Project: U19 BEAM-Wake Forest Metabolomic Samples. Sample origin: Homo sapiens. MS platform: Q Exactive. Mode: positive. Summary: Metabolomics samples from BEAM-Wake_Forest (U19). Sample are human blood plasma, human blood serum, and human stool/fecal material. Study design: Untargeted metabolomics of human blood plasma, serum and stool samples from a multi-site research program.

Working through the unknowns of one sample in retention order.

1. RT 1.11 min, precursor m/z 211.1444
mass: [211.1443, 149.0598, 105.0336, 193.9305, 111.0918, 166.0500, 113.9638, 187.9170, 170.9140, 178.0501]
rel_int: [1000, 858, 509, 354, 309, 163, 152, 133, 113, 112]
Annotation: Ion C11H19N2O2+, likely [M+NH4]+ of C11H15NO2; structure open. Much of the strong signal is not assigned to this ion.

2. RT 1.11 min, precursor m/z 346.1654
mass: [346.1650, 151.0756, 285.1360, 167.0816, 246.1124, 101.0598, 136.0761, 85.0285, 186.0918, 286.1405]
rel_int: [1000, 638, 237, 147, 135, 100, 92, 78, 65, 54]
label: ["precursor", "C9H11O2+", "C17H19NO3+•", null, "C14H16NO3+", "C5H9O2+", "C8H10NO+", "C4H5O2+", "C12H12NO+", null]
Annotation: Best ion formula, uncertain: C19H24NO5+.

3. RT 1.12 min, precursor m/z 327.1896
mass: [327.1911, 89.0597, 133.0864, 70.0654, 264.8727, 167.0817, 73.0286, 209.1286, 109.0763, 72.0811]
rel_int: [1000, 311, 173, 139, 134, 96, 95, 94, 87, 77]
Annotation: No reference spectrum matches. No formula scored well. By mass alone: 133.0864 C6H13O3+, 109.0763 C6H9N2+, 89.0597 C4H9O2+, 73.0286 C3H5O2+, 72.0811 C4H10N+, 70.0654 C4H8N+.

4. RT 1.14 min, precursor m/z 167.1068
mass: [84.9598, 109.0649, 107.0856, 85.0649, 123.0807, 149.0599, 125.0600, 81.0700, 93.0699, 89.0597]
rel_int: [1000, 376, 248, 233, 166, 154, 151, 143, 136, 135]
label: [null, "C7H9O+ (C3H6O lost)", "C8H11+ (C2H4O2 lost)", "C5H9O+ (C5H6O lost)", "C8H11O+ (C2H4O lost)", null, "C7H9O2+ (C3H6 lost)", "C6H9+ (C4H6O2 lost)", "C7H9+ (C3H6O2 lost)", null]
Annotation: Ion C10H15O2+, likely [M+H]+ of C10H14O2; structure open.

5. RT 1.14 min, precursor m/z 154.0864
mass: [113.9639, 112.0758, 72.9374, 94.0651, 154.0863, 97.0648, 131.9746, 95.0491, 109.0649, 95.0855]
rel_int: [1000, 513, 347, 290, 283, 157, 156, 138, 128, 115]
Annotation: Best ion formula, uncertain: C8H12NO2+.

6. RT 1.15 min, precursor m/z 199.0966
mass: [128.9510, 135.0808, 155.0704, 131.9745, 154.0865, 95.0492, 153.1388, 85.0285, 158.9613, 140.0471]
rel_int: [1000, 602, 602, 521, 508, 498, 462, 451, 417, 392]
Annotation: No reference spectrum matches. No formula scored well. Losses from the precursor: CH2O2 + H2O to 135.0808. By mass alone: 155.0704 C8H11O3+, 154.0865 C8H12NO2+, 135.0808 C9H11O+, 95.0492 C6H7O+, 85.0285 C4H5O2+.

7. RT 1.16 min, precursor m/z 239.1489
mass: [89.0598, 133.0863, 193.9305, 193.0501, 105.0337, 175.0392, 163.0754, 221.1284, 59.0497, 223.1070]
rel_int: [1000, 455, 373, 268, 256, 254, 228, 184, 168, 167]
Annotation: Ion C10H23O6+, likely [M+H]+ of C10H22O6; structure open. Much of the strong signal is not assigned to this ion.

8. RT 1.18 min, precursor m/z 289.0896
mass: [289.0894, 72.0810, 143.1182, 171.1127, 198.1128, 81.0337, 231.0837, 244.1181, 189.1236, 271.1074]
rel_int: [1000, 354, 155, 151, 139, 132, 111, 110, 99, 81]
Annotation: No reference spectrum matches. No formula scored well. By mass alone: 81.0337 C5H5O+, 72.0810 C4H10N+.

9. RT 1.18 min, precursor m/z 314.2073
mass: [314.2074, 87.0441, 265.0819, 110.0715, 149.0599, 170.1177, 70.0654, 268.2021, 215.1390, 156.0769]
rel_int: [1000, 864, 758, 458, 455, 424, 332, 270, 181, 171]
label: ["precursor", "C4H7O2+", null, "C5H8N3+", "C9H9O2+", "C9H16NO2+", "C4H8N+", "C14H26N3O2+ (CH2O2 lost)", "C10H19N2O3+ (C5H9NO lost)", "C6H10N3O2+"]
Annotation: Ion C15H28N3O4+, likely [M+H]+ of C15H27N3O4; structure open.

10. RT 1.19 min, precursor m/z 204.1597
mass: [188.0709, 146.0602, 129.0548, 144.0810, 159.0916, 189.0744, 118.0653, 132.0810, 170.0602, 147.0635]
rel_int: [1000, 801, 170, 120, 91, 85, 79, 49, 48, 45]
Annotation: Best ion formula, uncertain: C10H22NO3+. This spectrum alone may not be enough to confirm it. Much of the strong signal is not assigned to this ion.

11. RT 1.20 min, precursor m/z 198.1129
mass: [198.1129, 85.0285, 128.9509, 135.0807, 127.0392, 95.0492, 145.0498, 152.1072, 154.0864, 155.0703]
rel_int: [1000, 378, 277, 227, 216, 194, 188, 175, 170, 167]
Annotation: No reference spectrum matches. No formula scored well. Losses from the precursor: CH2O2 to 152.1072. By mass alone: 155.0703 C8H11O3+, 154.0864 C8H12NO2+, 152.1072 C9H14NO+, 135.0807 C9H11O+, 127.0392 C6H7O3+, 95.0492 C6H7O+, 85.0285 C4H5O2+.

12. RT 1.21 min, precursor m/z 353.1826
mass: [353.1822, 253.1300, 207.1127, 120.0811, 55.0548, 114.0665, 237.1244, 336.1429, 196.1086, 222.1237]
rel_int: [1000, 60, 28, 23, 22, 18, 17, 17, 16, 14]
label: ["precursor", "C11H17N4O3+", "C11H15N2O2+", "C8H10N+", "C4H7+", "C4H8N3O+", "C12H17N2O3+", null, "C9H14N3O2+", "C11H16N3O2+"]
Annotation: Best ion formula, uncertain: C16H25N4O5+. Another ion of the same compound would help confirm this.

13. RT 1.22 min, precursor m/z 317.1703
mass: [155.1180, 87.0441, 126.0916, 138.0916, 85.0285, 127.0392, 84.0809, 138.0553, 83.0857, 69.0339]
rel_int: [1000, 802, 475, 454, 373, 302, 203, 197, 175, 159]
label: ["C8H15N2O+", "C4H7O2+", "C7H12NO+", "C8H12NO+", "C4H5O2+", "C6H7O3+", "C5H10N+", "C7H8NO2+", "C6H11+", "C4H5O+"]
Annotation: Ion C14H25N2O6+, likely [M+H]+ of C14H24N2O6; structure open.

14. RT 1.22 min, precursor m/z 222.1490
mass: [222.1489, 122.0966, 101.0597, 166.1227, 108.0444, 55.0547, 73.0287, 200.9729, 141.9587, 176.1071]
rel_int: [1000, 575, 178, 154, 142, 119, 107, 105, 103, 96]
label: ["precursor", "C8H12N+", "C5H9O2+", "C10H16NO+ (C3H4O lost)", "C6H6NO+", "C4H7+", "C3H5O2+", null, null, "C11H14NO+ (C2H6O lost)"]
Annotation: Best ion formula, uncertain: C13H20NO2+.

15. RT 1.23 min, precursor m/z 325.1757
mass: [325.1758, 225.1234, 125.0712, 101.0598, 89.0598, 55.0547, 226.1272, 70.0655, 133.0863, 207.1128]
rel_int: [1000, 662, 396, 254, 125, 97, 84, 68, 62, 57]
label: ["precursor", "C11H17N2O3+", "C6H9N2O+", "C5H9O2+", "C4H9O2+", "C4H7+", null, "C4H8N+", "C6H13O3+", "C11H15N2O2+"]
Annotation: Ion C16H25N2O5+, likely [M+H]+ of C16H24N2O5; structure open. This scan alone may not settle the call.

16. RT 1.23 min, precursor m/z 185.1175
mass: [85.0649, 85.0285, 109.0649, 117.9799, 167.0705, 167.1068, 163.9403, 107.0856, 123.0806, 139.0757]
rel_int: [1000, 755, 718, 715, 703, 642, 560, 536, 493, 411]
label: ["C5H9O+", "C4H5O2+", "C7H9O+ (C3H8O2 lost)", null, null, "C10H15O2+ (H2O lost)", null, "C8H11+ (C2H6O3 lost)", "C8H11O+ (C2H6O2 lost)", "C8H11O2+ (C2H6O lost)"]
Annotation: Ion C10H17O3+, likely [M+H]+ of C10H16O3; structure open.

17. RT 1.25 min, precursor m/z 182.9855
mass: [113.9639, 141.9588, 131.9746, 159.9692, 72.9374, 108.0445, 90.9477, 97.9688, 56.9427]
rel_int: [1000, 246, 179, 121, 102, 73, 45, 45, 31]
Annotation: Likely inorganic or metal-containing ion.

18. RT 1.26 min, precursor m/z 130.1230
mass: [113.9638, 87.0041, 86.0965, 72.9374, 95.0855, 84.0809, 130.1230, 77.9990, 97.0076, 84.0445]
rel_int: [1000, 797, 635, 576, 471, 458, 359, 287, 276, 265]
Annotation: Best ion formula, uncertain: C7H16NO+. Much of the strong signal is not assigned to this ion.

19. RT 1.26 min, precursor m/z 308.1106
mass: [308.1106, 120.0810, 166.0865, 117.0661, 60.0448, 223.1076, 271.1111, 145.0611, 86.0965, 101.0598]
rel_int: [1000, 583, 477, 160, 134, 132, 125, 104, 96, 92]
label: ["precursor", "C8H10N+", "C9H12NO2+", null, "C2H6NO+", null, null, null, "C5H12N+", "C5H9O2+"]
Annotation: Ion C13H19NNaO6+, likely [M+Na]+ of C13H19NO6; structure open. Another ion of the same compound would help confirm this.

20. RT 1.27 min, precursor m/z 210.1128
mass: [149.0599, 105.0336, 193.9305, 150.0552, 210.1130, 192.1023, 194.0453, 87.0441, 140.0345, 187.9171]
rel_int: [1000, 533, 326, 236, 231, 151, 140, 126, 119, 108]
label: ["C9H9O2+ (C2H7NO lost)", "C7H5O+", null, "C8H8NO2+ (C3H8O lost)", "precursor", "C11H14NO2+ (H2O lost)", null, "C4H7O2+", "C6H6NO3+ (C5H10 lost)", null]
Annotation: Best ion formula, uncertain: C11H16NO3+.
Ranked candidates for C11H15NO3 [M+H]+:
- N,N-bis(2-hydroxyethyl)benzamide, O=C(c1ccccc1)N(CCO)CCO: 0.26
- other: 0.74

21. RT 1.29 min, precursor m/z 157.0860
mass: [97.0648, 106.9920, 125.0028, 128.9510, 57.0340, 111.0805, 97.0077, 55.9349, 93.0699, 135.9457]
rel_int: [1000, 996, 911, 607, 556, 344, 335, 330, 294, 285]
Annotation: Ion C8H13O3+, likely [M+H]+ of C8H12O3; structure open. Much of the strong signal is not assigned to this ion.

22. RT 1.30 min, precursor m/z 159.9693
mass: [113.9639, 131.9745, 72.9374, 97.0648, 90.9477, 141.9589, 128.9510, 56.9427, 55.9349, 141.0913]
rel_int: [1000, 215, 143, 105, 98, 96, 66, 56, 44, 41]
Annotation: Likely inorganic or metal-containing ion.

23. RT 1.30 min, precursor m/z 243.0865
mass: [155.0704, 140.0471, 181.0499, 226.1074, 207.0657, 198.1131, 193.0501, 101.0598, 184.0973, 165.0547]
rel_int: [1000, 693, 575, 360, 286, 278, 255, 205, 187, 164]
label: ["C8H11O3+ (C3H4O3 lost)", "C7H8O3+•", "C9H9O4+ (C2H6O2 lost)", null, "C11H11O4+ (2 H2O lost)", null, "C10H9O4+ (CH6O2 lost)", "C5H9O2+", null, "C9H9O3+ (C2H6O3 lost)"]
Annotation: [M+H]+ of C11H14O6; a weak lead is 2,3-dihydroxy-1-(4-hydroxy-3,5-dimethoxyphenyl)propan-1-one, COc1cc(C(=O)C(O)CO)cc(OC)c1O or something close to it. Class: Organooxygen compounds.
Ranked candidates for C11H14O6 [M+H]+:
- 2,3-dihydroxy-1-(4-hydroxy-3,5-dimethoxyphenyl)propan-1-one, COc1cc(C(=O)C(O)CO)cc(OC)c1O: 0.42
- other: 0.58

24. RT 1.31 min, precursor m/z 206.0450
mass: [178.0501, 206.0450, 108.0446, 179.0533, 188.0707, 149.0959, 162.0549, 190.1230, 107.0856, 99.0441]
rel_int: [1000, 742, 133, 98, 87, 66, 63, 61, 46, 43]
label: ["C9H8NO3+ (CO lost)", "precursor", "C6H6NO+ (C4H2O3 lost)", null, null, null, "C9H8NO2+ (CO2 lost)", null, null, null]
Annotation: [M+H]+ of C10H7NO4; best candidate, uncertain: xanthurenic acid, O=C(O)c1cc(O)c2cccc(O)c2n1.
Ranked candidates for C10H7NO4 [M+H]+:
- xanthurenic acid, O=C(O)c1cc(O)c2cccc(O)c2n1: 0.58
- other: 0.42

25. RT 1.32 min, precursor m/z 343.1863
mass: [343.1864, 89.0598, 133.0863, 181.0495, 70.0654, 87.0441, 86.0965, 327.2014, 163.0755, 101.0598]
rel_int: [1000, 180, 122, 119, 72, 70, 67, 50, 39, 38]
label: ["precursor", "C4H9O2+", "C6H13O3+", "C9H9O4+", "C4H8N+", "C4H7O2+", "C5H12N+", null, "C10H11O2+", "C5H9O2+"]
Annotation: Best ion formula, uncertain: C16H27N2O6+. This scan alone may not settle the call.

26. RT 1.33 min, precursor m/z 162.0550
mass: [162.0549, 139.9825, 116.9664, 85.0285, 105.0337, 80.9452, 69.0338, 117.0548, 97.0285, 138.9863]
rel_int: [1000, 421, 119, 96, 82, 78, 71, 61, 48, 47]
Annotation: Best ion formula, uncertain: C9H8NO2+.

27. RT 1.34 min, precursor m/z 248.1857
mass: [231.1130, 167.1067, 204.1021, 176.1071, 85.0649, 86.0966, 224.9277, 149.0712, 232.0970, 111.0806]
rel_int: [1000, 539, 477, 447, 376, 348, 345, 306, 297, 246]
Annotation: Best ion formula, uncertain: C12H26NO4+. This scan alone may not settle the call. Much of the strong signal is not assigned to this ion.

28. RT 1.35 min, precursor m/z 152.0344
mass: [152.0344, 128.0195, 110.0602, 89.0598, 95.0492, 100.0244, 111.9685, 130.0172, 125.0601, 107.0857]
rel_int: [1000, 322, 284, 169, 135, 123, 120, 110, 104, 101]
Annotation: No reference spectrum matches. No formula scored well. By mass alone: 89.0598 C4H9O2+.

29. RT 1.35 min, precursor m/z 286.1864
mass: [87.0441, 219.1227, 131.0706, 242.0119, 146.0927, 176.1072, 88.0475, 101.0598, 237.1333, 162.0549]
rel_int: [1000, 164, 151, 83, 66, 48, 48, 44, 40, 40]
label: ["C4H7O2+", "C10H19O5+ (CH9NO2 lost)", "C6H11O3+", null, null, null, null, "C5H9O2+", "C10H21O6+ (CH7NO lost)", null]
Annotation: Best ion formula, uncertain: C11H28NO7+.
Ranked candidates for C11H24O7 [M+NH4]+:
- COC(O)COCCOCCOCCOCCO: 0.15
- other: 0.85

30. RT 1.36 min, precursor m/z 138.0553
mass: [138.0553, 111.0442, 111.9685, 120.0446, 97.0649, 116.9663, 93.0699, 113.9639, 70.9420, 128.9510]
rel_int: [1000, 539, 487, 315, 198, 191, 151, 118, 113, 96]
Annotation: Best ion formula, uncertain: C7H8NO2+.

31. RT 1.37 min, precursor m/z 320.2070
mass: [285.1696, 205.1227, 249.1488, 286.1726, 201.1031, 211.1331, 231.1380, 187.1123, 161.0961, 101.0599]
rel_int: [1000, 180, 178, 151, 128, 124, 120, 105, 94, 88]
label: ["C15H25O5+ (H2O + NH3 lost)", "C13H17O2+", "C15H21O3+ (H9NO3 lost)", null, null, "C12H19O3+", "C15H19O2+ (H11NO4 lost)", "C13H15O+", "C11H13O+", "C5H9O2+"]
Annotation: Ion C15H30NO6+, likely [M+NH4]+ of C15H26O6; structure open.

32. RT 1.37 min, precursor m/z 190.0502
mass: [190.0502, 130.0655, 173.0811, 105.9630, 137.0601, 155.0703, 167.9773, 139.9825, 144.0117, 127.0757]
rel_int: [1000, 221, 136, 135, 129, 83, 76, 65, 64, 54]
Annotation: Ion formula C10H8NO3+; adduct and structure open. This scan alone may not settle the call.

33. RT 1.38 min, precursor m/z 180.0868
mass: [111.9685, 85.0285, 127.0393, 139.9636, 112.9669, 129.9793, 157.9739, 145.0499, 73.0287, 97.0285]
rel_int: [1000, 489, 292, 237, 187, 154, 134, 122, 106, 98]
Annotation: Ion C6H14NO5+, likely [M+NH4]+ of C6H10O5; structure open. Much of the strong signal is not assigned to this ion.

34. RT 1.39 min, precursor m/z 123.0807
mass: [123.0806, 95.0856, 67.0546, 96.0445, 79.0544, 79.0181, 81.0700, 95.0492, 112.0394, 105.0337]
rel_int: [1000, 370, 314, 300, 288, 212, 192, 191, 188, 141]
label: ["precursor", "C7H11+ (CO lost)", "C5H7+ (C3H4O lost)", null, "C6H7+ (C2H4O lost)", "C5H3O+ (C3H8 lost)", "C6H9+ (C2H2O lost)", "C6H7O+ (C2H4 lost)", null, null]
Annotation: Ion C8H11O+, likely [M+H]+ of C8H10O; structure open.
Ranked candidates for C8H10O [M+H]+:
- 1-Phenylethanol, CC(O)c1ccccc1: 0.12
- 2-Phenylethanol, OCCc1ccccc1: 0.05
- 2-Methylbenzyl alcohol, Cc1ccccc1CO: 0.05
- other: 0.78
